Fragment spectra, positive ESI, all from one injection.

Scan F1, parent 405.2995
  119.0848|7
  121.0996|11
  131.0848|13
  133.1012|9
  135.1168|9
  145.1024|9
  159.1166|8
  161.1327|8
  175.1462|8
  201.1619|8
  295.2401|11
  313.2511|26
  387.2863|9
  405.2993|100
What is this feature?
Losses from the precursor: H2O to 387.2863. Fragment formulas: 313.2511 C22H33O+, 295.2401 C22H31+, 131.0848 C10H11+. Probably MG 22:5, C25H40O4, as [M+H]+. Estimated probability 0.83. RT 9.2 min.

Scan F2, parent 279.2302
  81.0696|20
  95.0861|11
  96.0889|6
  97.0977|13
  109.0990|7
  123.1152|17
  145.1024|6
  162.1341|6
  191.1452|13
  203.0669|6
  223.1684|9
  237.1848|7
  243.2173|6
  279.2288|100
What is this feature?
Losses from the precursor: C3H6 to 237.1848, C4H8 to 223.1684. Fragments: 223.1684 C14H23O2+, 123.1152 C9H15+, 95.0861 C7H11+, 81.0696 C6H9+. Ion formula probably C18H31O2+. RT 9.2 min.

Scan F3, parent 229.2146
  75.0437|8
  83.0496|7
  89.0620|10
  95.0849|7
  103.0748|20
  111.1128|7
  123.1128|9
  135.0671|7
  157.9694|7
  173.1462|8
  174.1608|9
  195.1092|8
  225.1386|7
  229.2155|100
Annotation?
Ion formula C14H29O2+; adduct and structure open. A better scan would help confirm this. RT 9.2 min.

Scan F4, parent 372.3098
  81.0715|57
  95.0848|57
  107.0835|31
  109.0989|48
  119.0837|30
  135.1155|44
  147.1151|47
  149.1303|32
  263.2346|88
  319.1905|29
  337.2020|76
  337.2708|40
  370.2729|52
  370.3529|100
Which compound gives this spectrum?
Losses from the precursor: H2O + NH3 to 337.2708. Fragment formulas: 263.2346 C18H31O+, 147.1151 C11H15+, 95.0848 C7H11+. Ion formula C21H42NO4+; adduct and structure open. Much of the strong signal is not assigned to this ion. RT 9.3 min.

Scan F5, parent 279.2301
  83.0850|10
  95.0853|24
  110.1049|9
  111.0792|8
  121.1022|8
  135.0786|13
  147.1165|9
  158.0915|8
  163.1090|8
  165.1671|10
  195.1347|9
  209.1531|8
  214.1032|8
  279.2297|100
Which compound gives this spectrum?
Fragments: 147.1165 C11H15+, 135.0786 C9H11O+, 95.0853 C7H11+, 83.0850 C6H11+. Ion formula probably C18H31O2+. RT 9.3 min.

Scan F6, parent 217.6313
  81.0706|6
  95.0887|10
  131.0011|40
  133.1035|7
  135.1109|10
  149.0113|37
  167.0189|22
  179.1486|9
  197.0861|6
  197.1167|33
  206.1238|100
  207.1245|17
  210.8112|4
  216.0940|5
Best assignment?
Formula: undetermined. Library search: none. RT 9.3 min.

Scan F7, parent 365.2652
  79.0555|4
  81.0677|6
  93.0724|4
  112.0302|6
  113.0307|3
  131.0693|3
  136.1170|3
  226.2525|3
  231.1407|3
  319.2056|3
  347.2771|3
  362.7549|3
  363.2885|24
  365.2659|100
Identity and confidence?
Ion formula probably C20H38NaO4+. Another ion of the same compound would help confirm this. RT 9.3 min.

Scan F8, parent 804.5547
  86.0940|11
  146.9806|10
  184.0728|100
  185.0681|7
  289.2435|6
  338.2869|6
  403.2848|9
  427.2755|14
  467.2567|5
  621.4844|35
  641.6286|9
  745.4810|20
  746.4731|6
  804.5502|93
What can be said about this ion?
Losses from the precursor: C3H9N to 745.4810. Fragment formulas: 745.4810 C43H70O8P+, 184.0728 C5H15NO4P+. Likely formula C46H78NO8P ([M+H]+, ion C46H79NO8P+). Likely class: Glycerophospholipids. Estimated probability 0.75. RT 9.3 min.

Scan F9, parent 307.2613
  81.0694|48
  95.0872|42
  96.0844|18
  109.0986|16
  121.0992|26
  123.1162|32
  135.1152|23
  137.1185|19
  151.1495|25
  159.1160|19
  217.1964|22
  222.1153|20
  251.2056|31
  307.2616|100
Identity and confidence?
Fragment formulas: 135.1152 C10H15+, 123.1162 C9H15+, 121.0992 C9H13+, 81.0694 C6H9+. Ion formula probably C20H35O2+. Possibly formed in the source. RT 9.3 min.

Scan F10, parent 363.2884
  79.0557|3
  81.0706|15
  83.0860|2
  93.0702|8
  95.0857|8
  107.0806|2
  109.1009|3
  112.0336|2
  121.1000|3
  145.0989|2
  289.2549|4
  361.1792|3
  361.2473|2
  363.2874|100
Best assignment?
Assigned ions: 95.0857 C7H11+, 93.0702 C7H9+, 81.0706 C6H9+. Ion formula probably C23H39O3+. Estimated probability 0.59. RT 9.4 min.
Chance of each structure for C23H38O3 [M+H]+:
0.14 CC=CCC1(C)CC(O)C2(C)C(C)CCC3(CCC(OC)C32)C(C)C1=O
0.08 CCC(=O)C=CC1(C)CCC2C(C)(CC(O)C3C(C)(C)CCCC32C)O1
0.08 COC1CCC23CCC(C)C(C)(C(O)CC(C)(CC4CC4)C(=O)C2C)C13
0.06 CC1(C2CCC3C4CCC5CC(O)CCC5(C)C4CCC32C)OCCO1
0.64 none of these

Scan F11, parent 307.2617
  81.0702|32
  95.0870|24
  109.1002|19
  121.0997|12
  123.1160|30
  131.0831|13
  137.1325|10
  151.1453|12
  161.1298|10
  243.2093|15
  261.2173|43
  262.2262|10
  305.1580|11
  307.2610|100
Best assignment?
Assigned ions: 243.2093 C18H27+, 137.1325 C10H17+, 123.1160 C9H15+, 121.0997 C9H13+, 109.1002 C8H13+, 81.0702 C6H9+. Ion formula C20H35O2+; adduct and structure open. Possibly formed in the source. RT 9.4 min.

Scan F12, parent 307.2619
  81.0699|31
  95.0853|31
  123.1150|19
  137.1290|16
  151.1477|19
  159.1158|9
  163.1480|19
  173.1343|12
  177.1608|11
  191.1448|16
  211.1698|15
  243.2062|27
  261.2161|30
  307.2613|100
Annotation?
Assigned ions: 211.1698 C13H23O2+, 163.1480 C12H19+, 151.1477 C11H19+, 123.1150 C9H15+, 95.0853 C7H11+, 81.0699 C6H9+. Tentatively the lipid FA 18:3 ethyl ester (C20H34O2, [M+H]+). RT 9.4 min.

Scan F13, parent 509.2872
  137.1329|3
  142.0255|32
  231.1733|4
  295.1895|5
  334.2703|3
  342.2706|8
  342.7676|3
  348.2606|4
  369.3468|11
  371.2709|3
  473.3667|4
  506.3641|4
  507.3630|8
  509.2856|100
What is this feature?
Ion formula probably C29H42NaO6+. A better scan would help confirm this. Estimated probability 0.83. RT 9.6 min.

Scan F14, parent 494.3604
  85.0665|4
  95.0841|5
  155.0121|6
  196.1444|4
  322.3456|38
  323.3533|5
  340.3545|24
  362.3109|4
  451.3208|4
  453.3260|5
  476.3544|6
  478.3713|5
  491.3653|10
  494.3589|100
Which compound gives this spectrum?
Fragments: 340.3545 C22H46NO+, 322.3456 C22H44N+, 95.0841 C7H11+. Tentatively the lipid LPE O-20:1 (C25H52NO6P, [M+H]+). Estimated probability 0.65. RT 9.6 min.

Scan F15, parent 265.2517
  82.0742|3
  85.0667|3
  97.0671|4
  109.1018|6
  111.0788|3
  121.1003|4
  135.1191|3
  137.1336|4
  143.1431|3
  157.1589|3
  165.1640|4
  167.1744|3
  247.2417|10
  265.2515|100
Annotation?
Losses from the precursor: H2O to 247.2417. Main product ions: 247.2417 C18H31+, 165.1640 C12H21+, 157.1589 C10H21O+, 143.1431 C9H19O+, 121.1003 C9H13+, 109.1018 C8H13+. Ion formula C18H33O+; adduct and structure open. Possibly formed in the source. RT 9.7 min.

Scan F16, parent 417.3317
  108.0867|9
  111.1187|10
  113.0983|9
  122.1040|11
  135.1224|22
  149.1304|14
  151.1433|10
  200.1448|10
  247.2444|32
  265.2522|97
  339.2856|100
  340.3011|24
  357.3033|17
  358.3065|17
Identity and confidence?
Losses from the precursor: C6H6 to 339.2856. Ion formula probably C27H45O3+. A better scan would help confirm this. Estimated probability 0.60. RT 9.7 min.
Chance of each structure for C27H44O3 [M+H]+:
0.18 Calcitriol, C=C1C(=CC=C2CCCC3(C)C2CCC3C(C)CCCC(C)(C)O)CC(O)CC1O
0.07 Tacalcitol, C=C1C(=CC=C2CCCC3(C)C2CCC3C(C)CCC(O)C(C)C)CC(O)CC1O
0.04 Secalciferol, C=C1CCC(O)CC1=CC=C1CCCC2(C)C1CCC2C(C)CCC(O)C(C)(C)O
0.71 none of these

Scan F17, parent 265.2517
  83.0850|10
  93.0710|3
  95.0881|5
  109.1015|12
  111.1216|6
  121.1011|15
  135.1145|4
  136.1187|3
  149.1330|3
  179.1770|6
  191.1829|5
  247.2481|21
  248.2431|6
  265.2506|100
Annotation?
Assigned ions: 121.1011 C9H13+, 109.1015 C8H13+. Ion formula probably C18H33O+. Possibly formed in the source. RT 9.7 min.

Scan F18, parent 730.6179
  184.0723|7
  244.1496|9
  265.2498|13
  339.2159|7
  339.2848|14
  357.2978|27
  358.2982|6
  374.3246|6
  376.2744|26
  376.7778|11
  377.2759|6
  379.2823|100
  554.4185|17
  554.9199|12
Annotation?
Probably MG 18:1, C21H40O4, as [2M+NH4]+. Another ion of the same compound would help confirm this. Estimated probability 0.86. RT 9.7 min.

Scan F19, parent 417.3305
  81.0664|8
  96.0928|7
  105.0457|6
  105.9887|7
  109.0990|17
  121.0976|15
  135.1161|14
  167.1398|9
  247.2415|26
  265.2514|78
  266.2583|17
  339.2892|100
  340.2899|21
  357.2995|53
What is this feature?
Formula candidates: C22H45N2O5+ (66% of fragment height). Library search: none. RT 9.7 min.

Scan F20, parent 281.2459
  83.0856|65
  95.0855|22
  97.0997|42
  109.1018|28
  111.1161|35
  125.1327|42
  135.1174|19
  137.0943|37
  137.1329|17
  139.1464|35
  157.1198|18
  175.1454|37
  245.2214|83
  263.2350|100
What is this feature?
Losses from the precursor: H2O to 263.2350. Assigned ions: 263.2350 C18H31O+, 83.0856 C6H11+. Probably FA 18:2, C18H32O2, as [M+H]+. Estimated probability 0.81. RT 9.8 min.

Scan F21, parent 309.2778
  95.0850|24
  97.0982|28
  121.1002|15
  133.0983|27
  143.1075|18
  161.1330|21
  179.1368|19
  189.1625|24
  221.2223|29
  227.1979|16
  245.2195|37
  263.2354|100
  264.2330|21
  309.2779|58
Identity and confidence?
Losses from the precursor: C2H6O to 263.2354. Assigned ions: 263.2354 C18H31O+, 161.1330 C12H17+, 95.0850 C7H11+. Likely formula C20H36O2 ([M+H]+, ion C20H37O2+). RT 9.8 min.

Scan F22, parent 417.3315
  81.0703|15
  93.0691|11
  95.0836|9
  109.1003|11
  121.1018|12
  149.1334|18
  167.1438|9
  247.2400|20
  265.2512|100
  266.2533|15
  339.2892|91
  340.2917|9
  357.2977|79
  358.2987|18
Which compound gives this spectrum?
Ion formula probably C27H45O3+. A better scan would help confirm this. Estimated probability 0.61. RT 9.8 min.
Chance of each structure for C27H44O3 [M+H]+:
0.18 Calcitriol, C=C1C(=CC=C2CCCC3(C)C2CCC3C(C)CCCC(C)(C)O)CC(O)CC1O
0.07 Tacalcitol, C=C1C(=CC=C2CCCC3(C)C2CCC3C(C)CCC(O)C(C)C)CC(O)CC1O
0.04 Secalciferol, C=C1CCC(O)CC1=CC=C1CCCC2(C)C1CCC2C(C)CCC(O)C(C)(C)O
0.71 none of these

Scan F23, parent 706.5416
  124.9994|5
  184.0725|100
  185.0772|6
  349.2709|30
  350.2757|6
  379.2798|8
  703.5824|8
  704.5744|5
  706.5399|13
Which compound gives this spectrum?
Likely formula C38H76NO8P ([M+H]+, ion C38H77NO8P+). A better scan would help confirm this. Estimated probability 0.92. RT 9.9 min.

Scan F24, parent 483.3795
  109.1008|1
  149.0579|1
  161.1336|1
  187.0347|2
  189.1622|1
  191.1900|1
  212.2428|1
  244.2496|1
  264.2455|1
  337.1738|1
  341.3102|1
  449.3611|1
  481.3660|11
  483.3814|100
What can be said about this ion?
Ion formula probably C30H52NaO3+. A better scan would help confirm this. RT 9.9 min.

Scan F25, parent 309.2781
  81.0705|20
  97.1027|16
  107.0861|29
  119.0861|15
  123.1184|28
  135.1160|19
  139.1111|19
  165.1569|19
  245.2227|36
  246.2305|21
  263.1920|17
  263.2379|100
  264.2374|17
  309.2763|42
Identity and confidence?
Losses from the precursor: C2H6O to 263.2379. Fragments: 263.2379 C18H31O+, 107.0861 C8H11+, 81.0705 C6H9+. Likely formula C20H36O2 ([M+H]+, ion C20H37O2+). Estimated probability 0.75. RT 9.9 min.

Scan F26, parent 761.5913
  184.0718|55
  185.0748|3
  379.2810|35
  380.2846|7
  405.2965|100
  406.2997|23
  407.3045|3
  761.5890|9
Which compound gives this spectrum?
Probably PC 34:1, C42H82NO8P, as [M+H]+. What was isolated is the M+1 isotope of that ion. Estimated probability 0.71. RT 9.9 min.

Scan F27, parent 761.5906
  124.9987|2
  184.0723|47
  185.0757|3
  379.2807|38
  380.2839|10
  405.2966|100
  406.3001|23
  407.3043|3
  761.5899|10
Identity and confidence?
Tentatively the lipid PC 34:1 (C42H82NO8P, [M+H]+). What was isolated is the M+1 isotope of that ion. Estimated probability 0.70. RT 9.9 min.

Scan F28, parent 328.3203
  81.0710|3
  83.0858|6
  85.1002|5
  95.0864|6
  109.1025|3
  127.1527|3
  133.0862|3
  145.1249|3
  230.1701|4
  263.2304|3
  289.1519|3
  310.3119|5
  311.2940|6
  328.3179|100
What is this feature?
Losses from the precursor: NH3 to 311.2940. Main product ions: 311.2940 C20H39O2+, 310.3119 C20H40NO+, 95.0864 C7H11+, 85.1002 C6H13+, 83.0858 C6H11+, 81.0710 C6H9+. Ion formula C20H42NO2+; adduct and structure open. RT 9.9 min.

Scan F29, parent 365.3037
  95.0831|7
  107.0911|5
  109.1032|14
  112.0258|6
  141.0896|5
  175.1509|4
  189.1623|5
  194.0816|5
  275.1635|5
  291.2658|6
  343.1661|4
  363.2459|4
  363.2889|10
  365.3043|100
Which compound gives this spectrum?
Ion formula C23H41O3+; adduct and structure open. A better scan would help confirm this. RT 9.9 min.

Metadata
Organism: Mus musculus
MS platform: maXis
Preparation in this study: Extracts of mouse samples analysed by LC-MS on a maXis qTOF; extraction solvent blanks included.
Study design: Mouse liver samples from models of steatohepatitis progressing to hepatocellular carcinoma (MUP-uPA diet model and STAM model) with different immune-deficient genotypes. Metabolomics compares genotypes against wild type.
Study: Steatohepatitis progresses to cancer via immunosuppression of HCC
